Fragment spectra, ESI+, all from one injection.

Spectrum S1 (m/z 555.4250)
87.044[4%] C4H7O2+ | 89.060[32%] | 103.039[4%] C4H7O3+ | 133.086[22%] |
134.089[5%] | 221.934[3%] | 327.203[11%] | 328.206[7%] |
341.182[4%] | 555.426[100%] C30H60NaO7+ (precursor)
Identity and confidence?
[M+Na]+ of C30H60O7; a weak lead is CCCCCCCCC=CCCCCCCCCOCCOCCOCCOCCOCCOCCO or something close to it. Likely class: Organooxygen compounds. This ion alone may not settle the call. Confidence 0.52. Retention 12.2 min.

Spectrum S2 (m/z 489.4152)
69.070[25%] C5H9+ | 81.070[11%] C6H9+ | 83.085[20%] C6H11+ | 89.060[100%] |
95.086[11%] C7H11+ | 97.101[20%] C7H13+ | 109.101[7%] C8H13+ | 133.086[43%] |
195.122[9%] C8H19O5+ | 239.150[16%] C10H23O6+
Annotation?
Ion C28H57O6+, likely [M+H]+ of C28H56O6; structure open. Likely class: Organooxygen compounds. Confidence 0.86. Retention 12.2 min.
Structure candidates for C28H56O6 [M+H]+, most likely first: CCCCCCCCC=CCCCCCCCCOCCOCCOCCOCCOCCO (0.49); none of these (0.51)

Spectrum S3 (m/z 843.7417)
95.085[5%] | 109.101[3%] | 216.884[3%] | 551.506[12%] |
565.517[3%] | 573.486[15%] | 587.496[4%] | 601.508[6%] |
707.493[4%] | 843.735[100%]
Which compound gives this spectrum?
By mass alone: 109.101 C8H13+, 95.085 C7H11+. Retention 12.3 min.

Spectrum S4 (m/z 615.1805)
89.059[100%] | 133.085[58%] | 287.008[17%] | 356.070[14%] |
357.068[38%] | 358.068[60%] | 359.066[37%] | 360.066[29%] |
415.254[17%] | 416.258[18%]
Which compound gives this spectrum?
By mass alone: 89.059 C4H9O2+. Possible markers: 89.059 (polyethylene glycol unit). Retention 12.5 min.

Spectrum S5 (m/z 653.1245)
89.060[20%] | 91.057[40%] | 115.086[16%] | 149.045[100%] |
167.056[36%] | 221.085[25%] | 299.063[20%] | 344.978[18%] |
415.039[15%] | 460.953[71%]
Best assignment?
Likely siloxane background ion. Confidence 0.95. Retention 12.6 min.

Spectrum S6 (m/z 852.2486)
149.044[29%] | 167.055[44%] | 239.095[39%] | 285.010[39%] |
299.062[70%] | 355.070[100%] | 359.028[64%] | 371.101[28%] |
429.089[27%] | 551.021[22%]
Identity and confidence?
Likely siloxane background ion. Confidence 0.95. Retention 12.7 min.

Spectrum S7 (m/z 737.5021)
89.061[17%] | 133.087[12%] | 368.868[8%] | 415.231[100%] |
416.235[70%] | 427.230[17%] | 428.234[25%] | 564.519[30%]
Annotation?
Ion formula probably C36H74NaO13+. This ion alone may not settle the call. Retention 12.7 min.

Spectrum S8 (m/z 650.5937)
87.044[8%] C4H7O2+ | 89.060[100%] | 117.091[7%] C6H13O2+ | 133.086[52%] |
177.112[13%] | 195.123[10%] C8H19O5+ | 239.150[9%] C10H23O6+ | 283.176[70%] C12H27O7+ |
464.461[5%] | 607.238[5%]
What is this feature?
Ion formula probably C37H80NO7+. Confidence 0.57. Retention 12.7 min.
Structure candidates for C37H76O7 [M+NH4]+, most likely first: CCCCCCCCCCCCCCCCCCCCCCCCCOCCOCCOCCOCCOCCOCCO (in silico) (0.21); none of these (0.79)

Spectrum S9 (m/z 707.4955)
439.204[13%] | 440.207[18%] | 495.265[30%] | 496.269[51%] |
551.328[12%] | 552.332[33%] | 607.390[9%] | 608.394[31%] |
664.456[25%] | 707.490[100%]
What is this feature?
Ion formula probably C35H72NaO12+. This ion alone may not settle the call. Much of the strong signal is not assigned to this ion. Retention 13.2 min.

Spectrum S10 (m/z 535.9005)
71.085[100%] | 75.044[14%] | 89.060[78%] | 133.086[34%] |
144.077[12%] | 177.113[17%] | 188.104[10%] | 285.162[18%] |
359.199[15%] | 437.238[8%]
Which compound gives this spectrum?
By mass alone: 144.077 C5H10N3O2+, 133.086 C6H13O3+, 89.060 C4H9O2+, 75.044 C3H7O2+, 71.085 C5H11+. Possible markers: 133.086 (polyethylene glycol unit), 89.060 (polyethylene glycol unit). Retention 13.2 min.

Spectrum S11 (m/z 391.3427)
89.060[100%] | 108.098[7%] | 133.086[39%] | 149.023[10%] |
195.123[39%] C8H19O5+ loss of C14H28 | 212.010[6%] | 217.915[6%] | 241.944[5%] |
323.813[6%]
Identity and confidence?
Likely 2-[2-[2-(2-tetradecoxyethoxy)ethoxy]ethoxy]ethanol, CCCCCCCCCCCCCCOCCOCCOCCOCCO or a close isomer (C22H46O5, [M+H]+). Likely class: Organooxygen compounds. Confidence 0.71. Retention 13.3 min.
Structure candidates for C22H46O5 [M+H]+, most likely first: 2-[2-[2-(2-tetradecoxyethoxy)ethoxy]ethoxy]ethanol, CCCCCCCCCCCCCCOCCOCCOCCOCCO (0.71); none of these (0.29)

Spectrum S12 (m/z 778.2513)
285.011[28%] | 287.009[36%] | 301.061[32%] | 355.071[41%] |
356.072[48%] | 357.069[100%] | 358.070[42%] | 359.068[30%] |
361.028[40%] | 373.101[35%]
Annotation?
No annotation. Retention 13.7 min.

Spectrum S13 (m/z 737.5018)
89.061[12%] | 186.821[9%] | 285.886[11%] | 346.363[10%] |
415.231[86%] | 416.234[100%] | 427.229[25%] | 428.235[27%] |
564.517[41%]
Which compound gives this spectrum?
Ion formula probably C36H74NaO13+. This ion alone may not settle the call. Retention 13.9 min.

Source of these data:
Organism or sample type: Burkholderia
Acquired on: Orbitrap ID-X
Method: Orbitrap ID-X LC-MS/MS
Extract: butanol
Medium: M20
Title: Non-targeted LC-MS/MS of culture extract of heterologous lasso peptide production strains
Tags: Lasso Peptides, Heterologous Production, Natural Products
